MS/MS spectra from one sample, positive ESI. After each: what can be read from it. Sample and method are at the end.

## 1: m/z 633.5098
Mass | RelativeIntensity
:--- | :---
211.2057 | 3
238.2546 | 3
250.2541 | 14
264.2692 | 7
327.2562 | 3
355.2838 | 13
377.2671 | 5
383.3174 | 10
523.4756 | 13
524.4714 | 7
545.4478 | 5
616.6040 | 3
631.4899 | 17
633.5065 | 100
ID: The ion is C37H70NaO6+. tR 10.8 min.

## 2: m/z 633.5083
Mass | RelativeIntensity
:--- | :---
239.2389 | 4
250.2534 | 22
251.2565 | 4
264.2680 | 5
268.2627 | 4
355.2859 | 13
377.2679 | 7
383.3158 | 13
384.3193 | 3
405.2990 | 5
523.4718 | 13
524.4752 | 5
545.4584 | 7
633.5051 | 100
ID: The ion is C37H70NaO6+. tR 10.8 min.

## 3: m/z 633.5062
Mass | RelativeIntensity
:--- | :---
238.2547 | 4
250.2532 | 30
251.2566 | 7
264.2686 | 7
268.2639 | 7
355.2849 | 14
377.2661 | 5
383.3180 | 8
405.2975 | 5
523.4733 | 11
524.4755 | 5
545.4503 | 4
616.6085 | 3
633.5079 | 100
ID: The ion is C37H70NaO6+. tR 10.8 min.

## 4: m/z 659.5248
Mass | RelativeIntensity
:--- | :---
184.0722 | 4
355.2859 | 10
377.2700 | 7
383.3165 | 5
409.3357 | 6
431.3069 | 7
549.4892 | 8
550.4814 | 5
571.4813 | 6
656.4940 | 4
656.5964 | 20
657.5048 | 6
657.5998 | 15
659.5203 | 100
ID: Best ion formula, uncertain: C39H72NaO6+. A better scan would help confirm this. tR 10.8 min.

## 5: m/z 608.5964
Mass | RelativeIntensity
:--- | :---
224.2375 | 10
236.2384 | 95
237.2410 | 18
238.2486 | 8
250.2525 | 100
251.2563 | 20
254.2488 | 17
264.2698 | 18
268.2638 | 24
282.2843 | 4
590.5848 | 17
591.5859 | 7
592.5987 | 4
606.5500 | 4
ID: A weak lead: Cer 39:1;O2, C39H77NO3, [M+H]+. tR 10.9 min.
Peak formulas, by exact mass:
- m/z 268.2638 C17H34NO+
- m/z 264.2698 C18H34N+
- m/z 254.2488 C16H32NO+
- m/z 250.2525 C17H32N+
- m/z 236.2384 C16H30N+
- m/z 224.2375 C15H30N+

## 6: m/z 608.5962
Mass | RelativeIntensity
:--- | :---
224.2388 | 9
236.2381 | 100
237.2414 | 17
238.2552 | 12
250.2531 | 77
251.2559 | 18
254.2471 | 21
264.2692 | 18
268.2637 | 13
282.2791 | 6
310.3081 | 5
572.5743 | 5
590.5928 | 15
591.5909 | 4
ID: A weak lead: Cer 39:1;O2, C39H77NO3, [M+H]+. tR 10.9 min.
Peak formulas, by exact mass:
- m/z 282.2791 C18H36NO+
- m/z 268.2637 C17H34NO+
- m/z 264.2692 C18H34N+
- m/z 250.2531 C17H32N+
- m/z 236.2381 C16H30N+

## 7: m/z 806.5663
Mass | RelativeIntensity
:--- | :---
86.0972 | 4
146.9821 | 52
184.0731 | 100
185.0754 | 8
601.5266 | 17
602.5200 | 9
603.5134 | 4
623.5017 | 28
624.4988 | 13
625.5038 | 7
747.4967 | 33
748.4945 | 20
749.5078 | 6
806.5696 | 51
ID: Best ion formula, uncertain: C44H82NNaO8P+. Likely class: Glycerophospholipids. tR 11.0 min.
Peak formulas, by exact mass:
- m/z 806.5696 C44H82NNaO8P+ (precursor)
- m/z 749.5078 C41H75NaO8P+ (loss of C3H7N)
- m/z 747.4967 C41H73NaO8P+ (loss of C3H9N)
- m/z 146.9821 C2H5NaO4P+

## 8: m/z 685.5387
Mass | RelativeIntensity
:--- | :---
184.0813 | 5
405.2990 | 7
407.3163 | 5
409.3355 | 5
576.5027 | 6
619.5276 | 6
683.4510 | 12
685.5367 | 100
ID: The ion is C41H74NaO6+. A better scan would help confirm this. tR 11.0 min.

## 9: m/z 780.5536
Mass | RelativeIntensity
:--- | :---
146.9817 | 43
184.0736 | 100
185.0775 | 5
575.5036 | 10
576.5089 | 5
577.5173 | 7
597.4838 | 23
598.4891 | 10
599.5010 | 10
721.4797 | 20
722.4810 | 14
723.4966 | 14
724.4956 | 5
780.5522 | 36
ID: Best ion formula, uncertain: C42H80NNaO8P+. Likely class: Glycerophospholipids. tR 11.3 min.
Peak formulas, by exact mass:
- m/z 780.5522 C42H80NNaO8P+ (precursor)
- m/z 723.4966 C39H73NaO8P+ (loss of C3H7N)
- m/z 721.4797 C39H71NaO8P+ (loss of C3H9N)
- m/z 599.5010 C37H68NaO4+ (loss of C5H12NO4P)
- m/z 577.5173 C35H70NaO4+
- m/z 146.9817 C2H5NaO4P+

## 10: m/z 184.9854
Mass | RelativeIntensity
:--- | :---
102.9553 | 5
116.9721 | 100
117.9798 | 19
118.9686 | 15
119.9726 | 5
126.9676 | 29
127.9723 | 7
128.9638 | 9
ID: Likely inorganic or metal-containing ion. tR 11.4 min.

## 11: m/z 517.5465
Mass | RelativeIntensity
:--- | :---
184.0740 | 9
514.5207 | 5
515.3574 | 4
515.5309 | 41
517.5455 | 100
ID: Best ion formula, uncertain: C35H69N2+. tR 11.4 min.

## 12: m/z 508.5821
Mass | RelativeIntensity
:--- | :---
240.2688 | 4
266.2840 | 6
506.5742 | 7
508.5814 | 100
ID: Best ion formula, uncertain: C35H74N+. tR 11.4 min.

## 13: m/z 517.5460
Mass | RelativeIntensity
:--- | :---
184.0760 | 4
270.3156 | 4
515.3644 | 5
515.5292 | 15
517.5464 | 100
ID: Best ion formula, uncertain: C35H69N2+. tR 11.7 min.

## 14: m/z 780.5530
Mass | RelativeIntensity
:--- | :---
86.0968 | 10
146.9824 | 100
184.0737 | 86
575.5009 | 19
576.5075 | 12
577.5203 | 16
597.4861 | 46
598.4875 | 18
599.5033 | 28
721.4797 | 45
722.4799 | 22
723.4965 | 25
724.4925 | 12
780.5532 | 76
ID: A weak lead: PC 34:2, C42H80NO8P, [M+Na]+. tR 11.9 min.
Peak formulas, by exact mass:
- m/z 780.5532 C42H80NNaO8P+ (precursor)
- m/z 723.4965 C39H73NaO8P+ (loss of C3H7N)
- m/z 721.4797 C39H71NaO8P+ (loss of C3H9N)
- m/z 577.5203 C37H69O4+
- m/z 575.5009 C35H68NaO4+
- m/z 146.9824 C2H5NaO4P+
- m/z 86.0968 C5H12N+

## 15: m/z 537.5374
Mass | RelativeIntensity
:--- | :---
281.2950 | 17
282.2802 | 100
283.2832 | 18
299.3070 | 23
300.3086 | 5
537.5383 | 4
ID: [M+H]+ of C34H68N2O2; a weak lead is N-[2-(hexadecanoylamino)ethyl]hexadecanamide, CCCCCCCCCCCCCCCC(=O)NCCNC(=O)CCCCCCCCCCCCCCC or something close to it. Likely class: Fatty Acyls. tR 12.0 min.
Ranked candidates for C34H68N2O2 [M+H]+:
- N-[2-(hexadecanoylamino)ethyl]hexadecanamide, CCCCCCCCCCCCCCCC(=O)NCCNC(=O)CCCCCCCCCCCCCCC (0.68)
- something else (0.32)
Peak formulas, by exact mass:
- m/z 537.5383 C34H69N2O2+ (precursor)
- m/z 299.3070 C18H39N2O+
- m/z 282.2802 C18H36NO+
- m/z 281.2950 C18H37N2+

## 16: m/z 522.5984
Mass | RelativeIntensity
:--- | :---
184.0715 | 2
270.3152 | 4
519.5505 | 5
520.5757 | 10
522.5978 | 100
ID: Best ion formula, uncertain: C36H76N+. tR 12.1 min.

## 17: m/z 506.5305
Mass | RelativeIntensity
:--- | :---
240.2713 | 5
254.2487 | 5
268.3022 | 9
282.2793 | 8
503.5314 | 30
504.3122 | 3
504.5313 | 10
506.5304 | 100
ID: Likely inorganic or metal-containing ion. tR 12.3 min.

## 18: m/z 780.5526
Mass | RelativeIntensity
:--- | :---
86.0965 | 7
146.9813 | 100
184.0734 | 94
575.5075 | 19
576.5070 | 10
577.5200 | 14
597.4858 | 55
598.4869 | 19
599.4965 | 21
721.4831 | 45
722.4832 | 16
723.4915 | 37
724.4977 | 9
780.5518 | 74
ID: Best ion formula, uncertain: C42H80NNaO8P+. Likely class: Glycerophospholipids. tR 12.4 min.
Peak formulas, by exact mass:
- m/z 780.5518 C42H80NNaO8P+ (precursor)
- m/z 577.5200 C37H69O4+
- m/z 575.5075 C40H65NO+•
- m/z 146.9813 C2H5NaO4P+
- m/z 86.0965 C5H12N+

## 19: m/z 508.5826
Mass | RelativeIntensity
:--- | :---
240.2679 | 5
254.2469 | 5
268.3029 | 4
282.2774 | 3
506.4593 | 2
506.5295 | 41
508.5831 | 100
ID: Best ion formula, uncertain: C35H74N+. A better scan would help confirm this. tR 12.4 min.

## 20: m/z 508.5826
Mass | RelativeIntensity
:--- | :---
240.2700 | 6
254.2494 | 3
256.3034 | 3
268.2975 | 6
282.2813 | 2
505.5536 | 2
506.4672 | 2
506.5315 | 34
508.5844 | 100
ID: Best ion formula, uncertain: C35H74N+. A better scan would help confirm this. tR 12.5 min.

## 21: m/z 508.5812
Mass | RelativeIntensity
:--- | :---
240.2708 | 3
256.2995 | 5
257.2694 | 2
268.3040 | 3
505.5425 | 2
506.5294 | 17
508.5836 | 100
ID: Best ion formula, uncertain: C35H74N+. A better scan would help confirm this. tR 12.5 min.

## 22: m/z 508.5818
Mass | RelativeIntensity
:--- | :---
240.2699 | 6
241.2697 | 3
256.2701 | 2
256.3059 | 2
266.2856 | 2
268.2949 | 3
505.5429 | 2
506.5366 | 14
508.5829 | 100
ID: Best ion formula, uncertain: C35H74N+. A better scan would help confirm this. tR 12.5 min.

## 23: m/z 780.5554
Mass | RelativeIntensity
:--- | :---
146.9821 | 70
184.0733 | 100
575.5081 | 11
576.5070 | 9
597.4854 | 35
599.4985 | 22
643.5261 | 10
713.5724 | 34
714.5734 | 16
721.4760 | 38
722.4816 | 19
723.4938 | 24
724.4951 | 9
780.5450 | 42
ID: Best ion formula, uncertain: C42H80NNaO8P+. Likely class: Glycerophospholipids. tR 12.7 min.
Peak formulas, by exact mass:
- m/z 780.5450 C42H80NNaO8P+ (precursor)
- m/z 723.4938 C39H73NaO8P+ (loss of C3H7N)
- m/z 643.5261 C39H72NaO5+ (loss of C3H8NO3P)
- m/z 575.5081 C40H65NO+•
- m/z 146.9821 C2H5NaO4P+

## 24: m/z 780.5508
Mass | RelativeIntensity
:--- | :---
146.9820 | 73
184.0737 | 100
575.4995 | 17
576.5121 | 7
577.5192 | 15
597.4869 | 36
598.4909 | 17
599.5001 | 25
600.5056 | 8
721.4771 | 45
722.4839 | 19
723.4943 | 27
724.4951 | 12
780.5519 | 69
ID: Best ion formula, uncertain: C42H80NNaO8P+. Likely class: Glycerophospholipids. tR 12.9 min.
Peak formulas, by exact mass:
- m/z 780.5519 C42H80NNaO8P+ (precursor)
- m/z 723.4943 C39H73NaO8P+ (loss of C3H7N)
- m/z 721.4771 C39H71NaO8P+ (loss of C3H9N)
- m/z 599.5001 C37H68NaO4+ (loss of C5H12NO4P)
- m/z 146.9820 C2H5NaO4P+

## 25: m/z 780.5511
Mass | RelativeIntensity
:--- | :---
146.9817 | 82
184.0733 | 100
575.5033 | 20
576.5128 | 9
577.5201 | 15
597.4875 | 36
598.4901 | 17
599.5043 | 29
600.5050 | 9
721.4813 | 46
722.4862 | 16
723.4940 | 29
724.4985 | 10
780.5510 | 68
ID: Best ion formula, uncertain: C42H80NNaO8P+. Likely class: Glycerophospholipids. tR 12.9 min.
Peak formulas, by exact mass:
- m/z 780.5510 C42H80NNaO8P+ (precursor)
- m/z 723.4940 C39H73NaO8P+ (loss of C3H7N)
- m/z 721.4813 C39H71NaO8P+ (loss of C3H9N)
- m/z 599.5043 C39H67O4+ (loss of C3H13NNaO4P)
- m/z 577.5201 C37H69O4+
- m/z 146.9817 C2H5NaO4P+

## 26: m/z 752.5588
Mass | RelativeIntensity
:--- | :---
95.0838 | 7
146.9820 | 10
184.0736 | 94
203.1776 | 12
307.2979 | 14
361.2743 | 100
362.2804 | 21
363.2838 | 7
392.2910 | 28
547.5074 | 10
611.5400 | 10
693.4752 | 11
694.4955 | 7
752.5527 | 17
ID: The ion is C43H79NO7P+. Likely class: Glycerophospholipids. A better scan would help confirm this. tR 13.0 min.
Peak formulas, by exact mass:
- m/z 752.5527 C43H79NO7P+ (precursor)
- m/z 611.5400 C41H71O3+ (loss of C2H8NO4P)
- m/z 361.2743 C23H37O3+
- m/z 184.0736 C5H15NO4P+

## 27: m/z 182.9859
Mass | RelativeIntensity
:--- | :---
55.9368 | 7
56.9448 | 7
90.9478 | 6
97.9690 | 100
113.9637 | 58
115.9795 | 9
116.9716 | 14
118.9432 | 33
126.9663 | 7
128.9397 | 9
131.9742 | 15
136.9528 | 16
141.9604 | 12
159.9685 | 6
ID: Likely inorganic or metal-containing ion. tR 13.4 min.

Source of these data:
Source given for the study: food metagenome
Acquired on: maXis
Setting: solid material, frozen
Material: Salami_dry_or_hard
Method: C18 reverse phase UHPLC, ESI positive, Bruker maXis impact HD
Extract: ethanol-water (19:1)
Dataset: GFOP - Food - Beverage - Data set 1
Tags: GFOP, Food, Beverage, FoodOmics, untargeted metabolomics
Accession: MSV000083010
